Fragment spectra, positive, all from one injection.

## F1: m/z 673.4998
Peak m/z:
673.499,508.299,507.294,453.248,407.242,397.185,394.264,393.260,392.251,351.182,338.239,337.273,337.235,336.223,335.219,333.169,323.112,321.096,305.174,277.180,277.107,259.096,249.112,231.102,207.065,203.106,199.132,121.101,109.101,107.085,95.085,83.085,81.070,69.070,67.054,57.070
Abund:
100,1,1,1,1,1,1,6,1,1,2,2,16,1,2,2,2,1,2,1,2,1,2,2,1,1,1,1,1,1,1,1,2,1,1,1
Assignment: Best ion formula, uncertain: C39H70NaO7+. Elutes at 9.5 min.
Peaks: 673.499 = C39H70NaO7+ (precursor); 407.242 = C23H35O6+; 393.260 = C21H38NaO5+; 337.273 = C21H37O3+; 337.235 = C18H34NaO4+; 335.219 = C18H32NaO4+; 333.169 = C19H25O5+; 305.174 = C18H25O4+; 277.180 = C17H25O3+; 277.107 = C15H17O5+; 259.096 = C15H15O4+; 249.112 = C14H17O4+; 231.102 = C14H15O3+; 207.065 = C11H11O4+; 203.106 = C13H15O2+; 199.132 = C11H19O3+; 121.101 = C9H13+; 109.101 = C8H13+; 107.085 = C8H11+; 95.085 = C7H11+; 83.085 = C6H11+; 81.070 = C6H9+; 69.070 = C5H9+; 67.054 = C5H7+; 57.070 = C4H9+

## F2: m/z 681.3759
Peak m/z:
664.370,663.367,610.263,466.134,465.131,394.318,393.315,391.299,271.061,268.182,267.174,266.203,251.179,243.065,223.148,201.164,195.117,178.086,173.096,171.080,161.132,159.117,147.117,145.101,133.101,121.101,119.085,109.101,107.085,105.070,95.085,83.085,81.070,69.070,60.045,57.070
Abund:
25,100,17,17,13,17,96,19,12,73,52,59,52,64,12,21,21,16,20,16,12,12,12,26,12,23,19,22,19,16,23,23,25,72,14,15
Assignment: Low-mass fragments fit 161.132 C12H17+, 159.117 C12H15+, 147.117 C11H15+, 145.101 C11H13+, 133.101 C10H13+, 121.101 C9H13+, 119.085 C9H11+, 109.101 C8H13+, 107.085 C8H11+, 105.070 C8H9+, 95.085 C7H11+, 83.085 C6H11+, 81.070 C6H9+, 69.070 C5H9+, 60.045 C2H6NO+, 57.070 C4H9+. Formula: undetermined. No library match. Elutes at 9.5 min.

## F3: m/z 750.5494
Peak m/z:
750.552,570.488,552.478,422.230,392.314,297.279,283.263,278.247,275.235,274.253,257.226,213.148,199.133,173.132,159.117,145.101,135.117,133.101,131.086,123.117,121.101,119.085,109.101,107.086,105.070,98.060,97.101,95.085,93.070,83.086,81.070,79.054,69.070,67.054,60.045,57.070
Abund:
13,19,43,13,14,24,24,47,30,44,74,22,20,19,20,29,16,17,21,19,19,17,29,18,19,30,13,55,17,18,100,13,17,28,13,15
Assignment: A weak lead: HexCer 37:5;O3, C43H75NO9, [M+H]+. Elutes at 9.5 min.
Peaks: 750.552 = C43H76NO9+ (precursor); 570.488 = C37H64NO3+ (loss of C6H12O6); 552.478 = C37H62NO2+ (loss of C6H14O7); 422.230 = C23H34O7+•; 392.314 = C24H42NO3+; 297.279 = C19H37O2+; 283.263 = C18H35O2+; 278.247 = C18H32NO+; 274.253 = C19H32N+; 257.226 = C19H29+; 213.148 = C12H21O3+; 199.133 = C11H19O3+; 173.132 = C13H17+; 159.117 = C12H15+; 145.101 = C11H13+; 135.117 = C10H15+; 133.101 = C10H13+; 131.086 = C10H11+; 123.117 = C9H15+; 121.101 = C9H13+; 119.085 = C9H11+; 109.101 = C8H13+; 107.086 = C8H11+; 105.070 = C8H9+; 98.060 = C5H8NO+; 97.101 = C7H13+; 95.085 = C7H11+; 93.070 = C7H9+; 83.086 = C6H11+; 81.070 = C6H9+; 79.054 = C6H7+; 69.070 = C5H9+; 67.054 = C5H7+; 60.045 = C2H6NO+; 57.070 = C4H9+

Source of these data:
Organism: Alternaria
Mass spectrometer: Q Exactive
Material: fungal culture extract
Extract: ethyl acetate
Time: 3 weeks
Method: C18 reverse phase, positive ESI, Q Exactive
Data set: Chemical and Genetic Fungal Diversity
Tags: LCMS, ALTERNARIA
Repository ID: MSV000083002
